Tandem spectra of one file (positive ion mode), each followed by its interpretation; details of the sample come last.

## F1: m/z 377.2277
- BIG PEAKS (40-100%): 133.086 [C6H13O3+] / 177.093 / 189.111 [C9H17O4+]
- MID-SIZE PEAKS (10-40%): 89.059 [C4H9O2+] / 125.096 [C8H13O+] / 145.088 [C10H11N+•] / 167.069 [C9H11O3+] / 171.099 / 179.068 / 193.085 [C11H13O3+] / 195.101 [C11H15O3+] / 221.116
- SMALL PEAKS (0-10%): 97.100 [C7H13+] / 101.060 [C5H9O2+] / 161.099 / 178.092 / 190.115 / 377.230 [C17H33N2O7+ precursor]
Annotation: Best ion formula, uncertain: C17H33N2O7+. This spectrum alone may not be enough to confirm it. (p = 0.58). Eluted at 2.9 min.

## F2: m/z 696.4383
- BIG PEAKS (40-100%): 696.438 [C30H66NO16+ precursor]
- MID-SIZE PEAKS (10-40%): 89.059 [C4H9O2+] / 133.086 [C6H13O3+] / 679.413
- SMALL PEAKS (0-10%): 87.044 [C4H7O2+] / 177.111 [C8H17O4+] / 221.138 [C10H21O5+] / 297.097 [C14H17O7+] / 319.148 / 323.143 [C24H19O+] / 395.204 / 396.203 / 397.242 / 409.219 / 418.215 / 508.247 / 600.196 / 680.421
Annotation: Best ion formula, uncertain: C30H66NO16+. This scan alone may not settle the call. (p = 0.89). Eluted at 2.9 min.

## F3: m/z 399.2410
- BIG PEAKS (40-100%): 89.060 [C4H9O2+] / 133.085 [C6H13O3+] / 177.112 [C8H17O4+]
- MID-SIZE PEAKS (10-40%): 90.065 / 134.087 / 145.086 [C7H13O3+] / 161.099 [C8H17OS+] / 183.109 / 189.111 [C9H17O4+] / 233.058 / 331.113 / 371.227 / 397.220
- SMALL PEAKS (0-10%): 170.105 / 191.106 [C12H15O2+] / 217.089 [C10H17O3S+] / 221.142 / 383.150
Annotation: Best ion formula, uncertain: C18H39O7S+. (p = 0.55). Eluted at 2.9 min.
Chance of each structure for C18H38O7S [M+H]+: 2-[2-(2-dodecoxyethoxy)ethoxy]ethyl hydrogen sulfate, CCCCCCCCCCCCOCCOCCOCCOS(=O)(=O)O, p=0.39 | not listed, p=0.61
